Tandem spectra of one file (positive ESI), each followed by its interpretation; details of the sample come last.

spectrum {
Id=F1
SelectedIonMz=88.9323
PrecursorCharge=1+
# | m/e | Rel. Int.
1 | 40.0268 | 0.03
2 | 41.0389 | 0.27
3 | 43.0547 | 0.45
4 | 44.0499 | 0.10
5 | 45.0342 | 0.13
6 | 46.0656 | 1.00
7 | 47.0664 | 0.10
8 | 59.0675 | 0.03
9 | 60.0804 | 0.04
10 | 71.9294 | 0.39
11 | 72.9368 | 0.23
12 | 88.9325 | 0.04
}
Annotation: Probably not a sample metabolite as such: iron adduct ion, FeHO2+.

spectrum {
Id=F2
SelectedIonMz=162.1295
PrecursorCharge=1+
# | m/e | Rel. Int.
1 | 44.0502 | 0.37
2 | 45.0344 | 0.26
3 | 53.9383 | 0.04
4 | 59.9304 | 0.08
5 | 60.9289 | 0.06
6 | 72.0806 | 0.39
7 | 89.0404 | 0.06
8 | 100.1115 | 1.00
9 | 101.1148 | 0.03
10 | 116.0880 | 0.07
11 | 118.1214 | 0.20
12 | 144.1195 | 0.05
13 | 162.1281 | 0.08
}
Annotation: Small ions: 100.1115 C6H14N+, 72.0806 C4H10N+, 44.0502 C2H6N+.

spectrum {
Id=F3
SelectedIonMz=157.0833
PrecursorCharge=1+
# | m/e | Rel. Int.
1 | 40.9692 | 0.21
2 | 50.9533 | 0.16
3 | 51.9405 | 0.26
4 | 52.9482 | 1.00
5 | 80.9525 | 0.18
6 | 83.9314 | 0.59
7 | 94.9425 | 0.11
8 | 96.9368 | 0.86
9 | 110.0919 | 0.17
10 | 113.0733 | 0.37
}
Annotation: Reads as inorganic or metal-containing ion.

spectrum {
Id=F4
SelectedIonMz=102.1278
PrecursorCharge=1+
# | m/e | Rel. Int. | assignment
1 | 41.0384 | 0.05 | C3H5+ (loss of C3H11N)
2 | 44.0501 | 0.29 | C2H6N+ (loss of C4H10)
3 | 46.0284 | 0.06 | 
4 | 46.0653 | 0.48 | C2H8N+ (loss of C4H8)
5 | 56.0494 | 0.03 | 
6 | 58.0649 | 1.00 | C3H8N+ (loss of C3H8)
7 | 72.0809 | 0.30 | C4H10N+ (loss of C2H6)
8 | 74.0963 | 0.63 | C4H12N+ (loss of C2H4)
9 | 102.1273 | 0.55 | C6H16N+ precursor
}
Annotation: [M+H]+ of C6H15N, probably Triethylamine, CCN(CC)CC. Likely class: Organonitrogen compounds.
Chance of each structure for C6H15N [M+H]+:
Triethylamine, CCN(CC)CC (80%)
other (20%)

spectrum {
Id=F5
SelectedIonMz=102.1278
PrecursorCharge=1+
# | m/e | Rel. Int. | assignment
1 | 41.0389 | 0.09 | C3H5+ (loss of C3H11N)
2 | 44.0492 | 0.10 | C2H6N+ (loss of C4H10)
3 | 46.0652 | 0.38 | C2H8N+ (loss of C4H8)
4 | 58.0651 | 1.00 | C3H8N+ (loss of C3H8)
5 | 72.0807 | 0.21 | C4H10N+ (loss of C2H6)
6 | 73.9365 | 0.06 | 
7 | 74.0964 | 0.56 | C4H12N+ (loss of C2H4)
8 | 102.1269 | 0.57 | C6H16N+ precursor
}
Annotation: [M+H]+ of C6H15N, probably Triethylamine, CCN(CC)CC. Likely class: Organonitrogen compounds.
Chance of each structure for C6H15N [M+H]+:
Triethylamine, CCN(CC)CC (80%)
other (20%)

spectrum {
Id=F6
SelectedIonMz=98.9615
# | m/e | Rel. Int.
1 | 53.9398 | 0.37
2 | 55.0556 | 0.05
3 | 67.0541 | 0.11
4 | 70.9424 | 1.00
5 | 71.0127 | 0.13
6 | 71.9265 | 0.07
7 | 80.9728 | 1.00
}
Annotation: Reads as inorganic or metal-containing ion.

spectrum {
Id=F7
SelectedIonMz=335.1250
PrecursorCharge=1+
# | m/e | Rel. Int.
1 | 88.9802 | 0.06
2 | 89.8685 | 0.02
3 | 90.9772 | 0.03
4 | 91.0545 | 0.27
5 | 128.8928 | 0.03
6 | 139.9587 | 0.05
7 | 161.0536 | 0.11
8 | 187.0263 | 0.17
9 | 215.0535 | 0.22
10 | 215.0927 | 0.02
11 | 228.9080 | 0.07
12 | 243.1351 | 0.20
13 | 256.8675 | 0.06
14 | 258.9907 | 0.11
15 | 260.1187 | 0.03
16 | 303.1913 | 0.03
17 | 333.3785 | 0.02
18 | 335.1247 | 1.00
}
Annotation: [M+Na]+ of C19H20O4; a weak lead is Benzyl butyl phthalate, CCCCOC(=O)c1ccccc1C(=O)OCc1ccccc1 or something close to it.

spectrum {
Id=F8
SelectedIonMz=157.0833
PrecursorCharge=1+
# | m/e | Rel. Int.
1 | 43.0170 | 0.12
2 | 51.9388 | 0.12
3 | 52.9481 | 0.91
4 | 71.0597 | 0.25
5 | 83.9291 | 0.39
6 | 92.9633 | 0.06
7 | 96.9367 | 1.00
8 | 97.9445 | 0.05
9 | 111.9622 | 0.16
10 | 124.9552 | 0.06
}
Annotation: Reads as inorganic or metal-containing ion.

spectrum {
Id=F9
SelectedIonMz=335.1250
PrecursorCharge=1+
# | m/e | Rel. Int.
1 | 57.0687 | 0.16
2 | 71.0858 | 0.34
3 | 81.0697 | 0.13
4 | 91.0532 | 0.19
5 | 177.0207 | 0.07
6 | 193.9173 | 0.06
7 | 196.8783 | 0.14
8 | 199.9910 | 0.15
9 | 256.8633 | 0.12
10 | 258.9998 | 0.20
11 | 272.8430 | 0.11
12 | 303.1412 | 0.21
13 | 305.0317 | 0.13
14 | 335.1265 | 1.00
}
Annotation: Small ions: 81.0697 C6H9+, 71.0858 C5H11+.

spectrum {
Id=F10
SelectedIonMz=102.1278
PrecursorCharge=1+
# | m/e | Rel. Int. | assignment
1 | 41.0389 | 0.08 | C3H5+ (loss of C3H11N)
2 | 44.0509 | 0.16 | 
3 | 46.0652 | 0.50 | C2H8N+ (loss of C4H8)
4 | 57.0707 | 0.14 | C4H9+ (loss of C2H7N)
5 | 58.0653 | 1.00 | C3H8N+ (loss of C3H8)
6 | 72.0806 | 0.05 | C4H10N+ (loss of C2H6)
7 | 73.9373 | 0.05 | 
8 | 74.0965 | 0.58 | C4H12N+ (loss of C2H4)
9 | 102.1275 | 0.51 | C6H16N+ precursor
}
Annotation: [M+H]+ of C6H15N, probably Triethylamine, CCN(CC)CC. Likely class: Organonitrogen compounds.
Chance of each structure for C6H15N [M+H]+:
Triethylamine, CCN(CC)CC (80%)
other (20%)

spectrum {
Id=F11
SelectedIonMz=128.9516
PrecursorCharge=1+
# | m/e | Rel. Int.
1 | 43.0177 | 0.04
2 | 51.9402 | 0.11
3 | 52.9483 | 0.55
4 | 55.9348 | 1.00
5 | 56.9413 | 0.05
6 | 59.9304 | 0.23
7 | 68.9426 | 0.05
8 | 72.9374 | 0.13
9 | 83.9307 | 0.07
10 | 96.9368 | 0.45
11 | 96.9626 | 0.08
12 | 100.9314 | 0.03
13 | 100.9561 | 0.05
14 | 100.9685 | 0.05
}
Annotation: Reads as inorganic or metal-containing ion.

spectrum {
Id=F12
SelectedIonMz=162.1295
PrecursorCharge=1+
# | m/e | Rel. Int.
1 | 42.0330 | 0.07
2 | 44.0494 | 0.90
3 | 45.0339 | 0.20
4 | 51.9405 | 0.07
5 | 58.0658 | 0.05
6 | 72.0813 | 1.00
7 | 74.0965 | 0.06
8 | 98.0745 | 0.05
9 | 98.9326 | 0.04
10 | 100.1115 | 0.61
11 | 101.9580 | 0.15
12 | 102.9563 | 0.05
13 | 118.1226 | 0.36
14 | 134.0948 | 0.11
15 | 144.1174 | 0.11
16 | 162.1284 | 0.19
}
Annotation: Small ions: 100.1115 C6H14N+, 74.0965 C4H12N+, 44.0494 C2H6N+.

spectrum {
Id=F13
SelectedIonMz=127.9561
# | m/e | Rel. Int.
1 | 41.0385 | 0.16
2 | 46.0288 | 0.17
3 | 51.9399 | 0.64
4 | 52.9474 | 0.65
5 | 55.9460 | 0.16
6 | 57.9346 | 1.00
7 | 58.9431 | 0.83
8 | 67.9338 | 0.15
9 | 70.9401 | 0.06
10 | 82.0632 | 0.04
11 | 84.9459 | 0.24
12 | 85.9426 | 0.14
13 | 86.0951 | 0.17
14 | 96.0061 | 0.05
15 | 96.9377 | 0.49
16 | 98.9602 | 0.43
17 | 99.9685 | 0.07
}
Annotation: Reads as inorganic or metal-containing ion.

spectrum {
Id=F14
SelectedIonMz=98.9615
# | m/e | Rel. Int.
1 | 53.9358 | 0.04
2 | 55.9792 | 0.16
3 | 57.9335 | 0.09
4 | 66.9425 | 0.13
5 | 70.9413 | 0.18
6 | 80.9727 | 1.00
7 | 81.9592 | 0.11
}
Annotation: Reads as inorganic or metal-containing ion.

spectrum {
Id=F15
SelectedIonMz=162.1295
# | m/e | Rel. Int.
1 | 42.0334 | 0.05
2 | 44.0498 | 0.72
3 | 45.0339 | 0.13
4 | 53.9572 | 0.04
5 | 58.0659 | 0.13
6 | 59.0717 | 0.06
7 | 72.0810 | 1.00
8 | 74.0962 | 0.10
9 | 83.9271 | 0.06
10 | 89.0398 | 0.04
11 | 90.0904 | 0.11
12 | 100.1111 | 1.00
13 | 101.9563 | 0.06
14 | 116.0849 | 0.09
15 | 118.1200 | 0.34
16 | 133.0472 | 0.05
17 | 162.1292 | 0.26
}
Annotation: Small ions: 100.1111 C6H14N+, 74.0962 C4H12N+, 72.0810 C4H10N+, 44.0498 C2H6N+.

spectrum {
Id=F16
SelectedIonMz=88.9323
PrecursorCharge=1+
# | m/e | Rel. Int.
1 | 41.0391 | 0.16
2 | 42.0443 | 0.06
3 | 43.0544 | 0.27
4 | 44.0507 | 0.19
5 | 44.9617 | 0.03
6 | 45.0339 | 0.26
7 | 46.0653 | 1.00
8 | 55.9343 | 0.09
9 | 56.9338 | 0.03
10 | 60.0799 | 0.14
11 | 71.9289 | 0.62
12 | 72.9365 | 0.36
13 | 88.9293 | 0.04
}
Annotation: Probably not a sample metabolite as such: iron adduct ion, FeHO2+.

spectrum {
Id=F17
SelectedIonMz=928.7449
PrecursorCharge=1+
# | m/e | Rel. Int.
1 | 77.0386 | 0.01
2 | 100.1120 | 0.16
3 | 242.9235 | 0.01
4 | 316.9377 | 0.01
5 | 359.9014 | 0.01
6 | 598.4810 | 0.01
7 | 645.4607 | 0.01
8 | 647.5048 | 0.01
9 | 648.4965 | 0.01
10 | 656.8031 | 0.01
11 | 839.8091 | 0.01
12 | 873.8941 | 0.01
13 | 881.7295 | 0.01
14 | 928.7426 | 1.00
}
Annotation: Small ions: 100.1120 C6H14N+, 77.0386 C6H5+.

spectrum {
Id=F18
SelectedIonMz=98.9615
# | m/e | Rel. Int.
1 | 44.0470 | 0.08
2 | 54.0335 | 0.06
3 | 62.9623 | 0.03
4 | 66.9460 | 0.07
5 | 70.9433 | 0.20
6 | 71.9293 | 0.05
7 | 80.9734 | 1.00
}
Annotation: Reads as inorganic or metal-containing ion.

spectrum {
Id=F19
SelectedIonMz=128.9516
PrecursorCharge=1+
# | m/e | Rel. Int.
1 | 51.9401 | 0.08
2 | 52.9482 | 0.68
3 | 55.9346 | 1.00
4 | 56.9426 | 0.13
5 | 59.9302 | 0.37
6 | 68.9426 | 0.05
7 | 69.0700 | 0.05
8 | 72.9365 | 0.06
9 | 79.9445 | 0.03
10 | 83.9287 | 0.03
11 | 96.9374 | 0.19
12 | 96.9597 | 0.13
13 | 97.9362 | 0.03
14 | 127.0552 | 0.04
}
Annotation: Reads as inorganic or metal-containing ion.

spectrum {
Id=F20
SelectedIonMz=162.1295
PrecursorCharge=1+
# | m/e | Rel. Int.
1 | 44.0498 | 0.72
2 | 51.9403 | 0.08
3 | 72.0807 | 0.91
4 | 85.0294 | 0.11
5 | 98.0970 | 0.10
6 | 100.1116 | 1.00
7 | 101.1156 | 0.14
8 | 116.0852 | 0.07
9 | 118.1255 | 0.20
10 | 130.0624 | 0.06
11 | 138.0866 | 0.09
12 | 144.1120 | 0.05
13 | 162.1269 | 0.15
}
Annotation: Small ions: 100.1116 C6H14N+, 72.0807 C4H10N+, 44.0498 C2H6N+.

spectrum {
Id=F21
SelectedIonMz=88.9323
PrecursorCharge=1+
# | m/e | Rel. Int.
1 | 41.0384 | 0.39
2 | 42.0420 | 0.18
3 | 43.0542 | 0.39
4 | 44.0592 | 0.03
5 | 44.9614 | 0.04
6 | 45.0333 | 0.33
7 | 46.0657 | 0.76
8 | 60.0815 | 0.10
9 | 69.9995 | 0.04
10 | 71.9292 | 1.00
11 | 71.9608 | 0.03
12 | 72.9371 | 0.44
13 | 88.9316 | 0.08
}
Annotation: Probably not a sample metabolite as such: iron adduct ion, FeHO2+.

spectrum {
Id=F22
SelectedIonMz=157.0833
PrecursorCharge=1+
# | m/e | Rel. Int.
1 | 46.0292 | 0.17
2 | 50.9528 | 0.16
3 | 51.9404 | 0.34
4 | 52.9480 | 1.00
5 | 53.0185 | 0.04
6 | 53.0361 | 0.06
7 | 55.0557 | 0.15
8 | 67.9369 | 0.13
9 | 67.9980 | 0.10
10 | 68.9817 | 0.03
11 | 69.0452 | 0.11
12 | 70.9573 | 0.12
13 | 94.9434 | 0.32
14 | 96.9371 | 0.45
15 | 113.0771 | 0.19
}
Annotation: Reads as inorganic or metal-containing ion. A better scan would help confirm this.

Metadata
Sample origin: Homo sapiens
Instrument: 6545 Q-TOF LC/MS
Project: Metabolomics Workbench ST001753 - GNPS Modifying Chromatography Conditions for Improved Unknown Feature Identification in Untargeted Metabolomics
Tags: GNPS
